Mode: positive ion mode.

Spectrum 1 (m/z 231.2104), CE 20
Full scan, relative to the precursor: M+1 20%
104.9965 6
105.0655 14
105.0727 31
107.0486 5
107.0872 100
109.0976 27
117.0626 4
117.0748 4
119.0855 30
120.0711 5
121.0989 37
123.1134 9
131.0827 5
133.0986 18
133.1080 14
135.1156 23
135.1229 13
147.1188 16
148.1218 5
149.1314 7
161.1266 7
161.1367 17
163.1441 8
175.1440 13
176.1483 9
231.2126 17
Ion formula C17H27+; adduct and structure open. This ion alone may not settle the call. Much of the strong signal is not assigned to this ion. Eluted at 71 s.

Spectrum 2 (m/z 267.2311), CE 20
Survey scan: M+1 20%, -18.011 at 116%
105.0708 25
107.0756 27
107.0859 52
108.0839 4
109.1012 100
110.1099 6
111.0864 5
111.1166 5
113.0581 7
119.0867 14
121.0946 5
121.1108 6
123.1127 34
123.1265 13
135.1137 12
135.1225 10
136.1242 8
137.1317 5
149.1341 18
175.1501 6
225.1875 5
Tentative composition C17H31O2+. Eluted at 72 s.
Assigned peaks: 105.0708 C8H9+ | 107.0859 C8H11+ | 109.1012 C8H13+ | 111.1166 C8H15+ | 137.1317 C10H17+
Candidates for C17H30O2 [M+H]+, with the chance of each: 34% Hydroprene, CCOC(=O)C=C(C)C=CCC(C)CCCC(C)C | 66% none of these

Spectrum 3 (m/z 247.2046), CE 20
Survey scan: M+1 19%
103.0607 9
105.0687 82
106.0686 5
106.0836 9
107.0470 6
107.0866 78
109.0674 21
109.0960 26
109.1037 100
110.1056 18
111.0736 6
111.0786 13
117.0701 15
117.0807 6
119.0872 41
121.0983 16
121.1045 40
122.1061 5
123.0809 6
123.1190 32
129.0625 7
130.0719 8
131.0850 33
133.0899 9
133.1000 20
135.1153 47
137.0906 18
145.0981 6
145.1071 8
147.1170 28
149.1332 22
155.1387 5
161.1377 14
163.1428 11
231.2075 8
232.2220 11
Tentative composition C17H27O+. A better scan would help confirm this. Much of the strong signal is not assigned to this ion. Eluted at 73 s.

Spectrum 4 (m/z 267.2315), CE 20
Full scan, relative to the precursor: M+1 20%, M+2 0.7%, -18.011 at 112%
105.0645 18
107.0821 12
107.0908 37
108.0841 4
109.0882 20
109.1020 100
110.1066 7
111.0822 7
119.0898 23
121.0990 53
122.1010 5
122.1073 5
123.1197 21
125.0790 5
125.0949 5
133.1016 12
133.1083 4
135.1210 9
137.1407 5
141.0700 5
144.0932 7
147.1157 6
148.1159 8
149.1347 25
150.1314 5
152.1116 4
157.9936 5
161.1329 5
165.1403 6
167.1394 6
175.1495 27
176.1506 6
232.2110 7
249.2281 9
Tentative composition C17H31O2+. Much of the strong signal is not assigned to this ion. Eluted at 74 s.

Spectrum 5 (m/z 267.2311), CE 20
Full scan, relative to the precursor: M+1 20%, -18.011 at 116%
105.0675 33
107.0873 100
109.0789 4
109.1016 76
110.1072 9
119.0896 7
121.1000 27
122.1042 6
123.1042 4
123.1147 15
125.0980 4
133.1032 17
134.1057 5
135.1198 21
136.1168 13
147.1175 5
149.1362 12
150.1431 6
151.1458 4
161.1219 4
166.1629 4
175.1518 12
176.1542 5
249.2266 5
Ion formula C17H31O2+; adduct and structure open. This ion alone may not settle the call. Much of the strong signal is not assigned to this ion. Eluted at 73 s.

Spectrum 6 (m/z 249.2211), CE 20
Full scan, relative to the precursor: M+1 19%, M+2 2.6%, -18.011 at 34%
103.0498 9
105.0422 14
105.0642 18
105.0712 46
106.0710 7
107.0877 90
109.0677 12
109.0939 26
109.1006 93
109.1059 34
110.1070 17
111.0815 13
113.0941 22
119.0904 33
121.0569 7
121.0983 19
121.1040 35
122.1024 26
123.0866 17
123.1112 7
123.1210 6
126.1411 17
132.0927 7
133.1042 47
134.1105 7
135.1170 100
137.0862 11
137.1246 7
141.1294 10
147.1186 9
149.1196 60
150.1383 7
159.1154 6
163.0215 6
Small ions: 111.0815 C7H11O+, 109.1006 C8H13+. Eluted at 74 s.

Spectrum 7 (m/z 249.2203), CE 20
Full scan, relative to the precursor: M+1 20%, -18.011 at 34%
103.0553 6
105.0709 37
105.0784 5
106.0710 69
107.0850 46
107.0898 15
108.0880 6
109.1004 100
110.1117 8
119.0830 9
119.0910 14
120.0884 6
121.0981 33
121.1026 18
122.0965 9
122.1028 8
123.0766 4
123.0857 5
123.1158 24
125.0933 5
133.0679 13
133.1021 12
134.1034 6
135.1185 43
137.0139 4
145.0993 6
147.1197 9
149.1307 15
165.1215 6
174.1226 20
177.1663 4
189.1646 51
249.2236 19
Tentative composition C17H29O+. Eluted at 73 s.
Assigned peaks: 103.0553 C8H7+ | 105.0709 C8H9+ | 107.0850 C8H11+ | 109.1004 C8H13+ | 123.1158 C9H15+ | 133.1021 C10H13+ | 189.1646 C14H21+ loss of C3H8O | 249.2236 C17H29O+ precursor
Candidates for C17H28O [M+H]+, with the chance of each: 8% CC1CC(C2CC3CCC2(C)C3(C)C)CCC1=O | 5% C=CCCC(C)(O)C=CC1C(C)=CCCC1(C)C | 5% 5-(2-hydroxyethyl)isolongifol-5-ene, CC1(C)C2=C(CCO)CCC(C)(C)C23CCC1C3 | 82% none of these

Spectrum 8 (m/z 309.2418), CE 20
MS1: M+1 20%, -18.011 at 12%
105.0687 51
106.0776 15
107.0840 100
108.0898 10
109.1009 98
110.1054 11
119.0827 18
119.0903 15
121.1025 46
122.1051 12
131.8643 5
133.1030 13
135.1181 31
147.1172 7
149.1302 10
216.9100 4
Tentative composition C19H33O3+. This ion alone may not settle the call. Eluted at 74 s.

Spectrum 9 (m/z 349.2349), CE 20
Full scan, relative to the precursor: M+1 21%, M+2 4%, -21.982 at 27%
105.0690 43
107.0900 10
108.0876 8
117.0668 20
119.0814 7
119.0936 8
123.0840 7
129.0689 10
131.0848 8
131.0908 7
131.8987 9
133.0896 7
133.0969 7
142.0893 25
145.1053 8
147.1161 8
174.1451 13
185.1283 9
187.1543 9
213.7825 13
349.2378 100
Small ions: 133.0969 C5H13N2O2+, 119.0814 C4H11N2O2+. Eluted at 75 s.

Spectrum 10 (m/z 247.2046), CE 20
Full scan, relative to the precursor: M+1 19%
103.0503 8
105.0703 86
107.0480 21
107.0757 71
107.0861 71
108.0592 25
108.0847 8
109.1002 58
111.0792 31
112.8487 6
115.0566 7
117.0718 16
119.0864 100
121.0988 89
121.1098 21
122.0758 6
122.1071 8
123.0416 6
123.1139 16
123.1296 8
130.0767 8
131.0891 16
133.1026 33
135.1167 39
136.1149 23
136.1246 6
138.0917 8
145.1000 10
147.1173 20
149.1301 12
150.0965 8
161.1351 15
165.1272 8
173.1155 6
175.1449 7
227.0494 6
Tentative composition C17H27O+. Eluted at 72 s.

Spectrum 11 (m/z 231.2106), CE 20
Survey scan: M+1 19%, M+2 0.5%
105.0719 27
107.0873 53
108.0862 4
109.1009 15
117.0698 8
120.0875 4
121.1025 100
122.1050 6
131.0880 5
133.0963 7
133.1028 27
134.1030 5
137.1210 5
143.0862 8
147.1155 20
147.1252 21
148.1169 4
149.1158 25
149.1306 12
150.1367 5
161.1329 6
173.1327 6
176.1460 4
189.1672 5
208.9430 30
Tentative composition C17H27+. Much of the strong signal is not assigned to this ion. Eluted at 75 s.

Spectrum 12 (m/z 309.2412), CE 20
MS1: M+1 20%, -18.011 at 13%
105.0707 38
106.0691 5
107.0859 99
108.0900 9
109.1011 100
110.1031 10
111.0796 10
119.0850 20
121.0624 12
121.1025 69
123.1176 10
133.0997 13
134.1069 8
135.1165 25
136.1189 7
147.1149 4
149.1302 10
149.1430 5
Tentative composition C19H33O3+. This ion alone may not settle the call. Eluted at 73 s.
Assigned peaks: 105.0707 C8H9+ | 107.0859 C8H11+ | 109.1011 C8H13+ | 111.0796 C7H11O+ | 119.0850 C9H11+ | 123.1176 C9H15+

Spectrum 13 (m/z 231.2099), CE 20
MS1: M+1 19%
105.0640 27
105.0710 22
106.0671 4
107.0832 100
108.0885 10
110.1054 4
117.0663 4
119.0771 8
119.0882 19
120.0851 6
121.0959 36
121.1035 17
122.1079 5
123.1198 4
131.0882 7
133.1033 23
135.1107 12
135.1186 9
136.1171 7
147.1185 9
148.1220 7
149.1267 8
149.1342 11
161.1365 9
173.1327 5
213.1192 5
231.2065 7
Ion formula C17H27+; adduct and structure open. This ion alone may not settle the call. Much of the strong signal is not assigned to this ion. Eluted at 74 s.

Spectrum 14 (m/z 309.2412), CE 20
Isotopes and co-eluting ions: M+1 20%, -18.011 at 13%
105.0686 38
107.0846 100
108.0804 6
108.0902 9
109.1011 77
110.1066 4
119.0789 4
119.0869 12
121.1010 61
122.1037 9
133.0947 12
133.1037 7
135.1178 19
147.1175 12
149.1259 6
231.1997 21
Tentative composition C19H33O3+. This ion alone may not settle the call. Eluted at 72 s.
Assigned peaks: 107.0846 C8H11+ | 109.1011 C8H13+ | 147.1175 C11H15+

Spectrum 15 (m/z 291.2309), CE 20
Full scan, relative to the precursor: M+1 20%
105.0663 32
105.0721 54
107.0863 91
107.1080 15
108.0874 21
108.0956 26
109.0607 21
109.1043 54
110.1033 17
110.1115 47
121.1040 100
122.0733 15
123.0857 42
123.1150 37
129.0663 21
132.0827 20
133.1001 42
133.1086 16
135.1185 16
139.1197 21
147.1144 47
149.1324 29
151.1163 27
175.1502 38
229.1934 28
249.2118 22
Tentative composition C19H31O2+. Much of the strong signal is not assigned to this ion. Eluted at 74 s.

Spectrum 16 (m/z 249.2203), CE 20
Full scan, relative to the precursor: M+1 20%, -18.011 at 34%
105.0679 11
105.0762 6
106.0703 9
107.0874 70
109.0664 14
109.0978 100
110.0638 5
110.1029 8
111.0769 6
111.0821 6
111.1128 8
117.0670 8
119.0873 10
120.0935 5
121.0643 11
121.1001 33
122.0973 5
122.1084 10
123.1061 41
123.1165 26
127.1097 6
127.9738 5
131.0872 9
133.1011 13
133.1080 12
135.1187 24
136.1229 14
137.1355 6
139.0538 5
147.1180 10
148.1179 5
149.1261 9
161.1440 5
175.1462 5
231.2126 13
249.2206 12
Tentative composition C17H29O+. Much of the strong signal is not assigned to this ion. Eluted at 72 s.

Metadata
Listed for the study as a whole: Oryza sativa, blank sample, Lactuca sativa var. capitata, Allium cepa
Mass spectrometer: Waters Xevo G2 Q-Tof
This injection: tissue: seed; organism: Persea americana
Title: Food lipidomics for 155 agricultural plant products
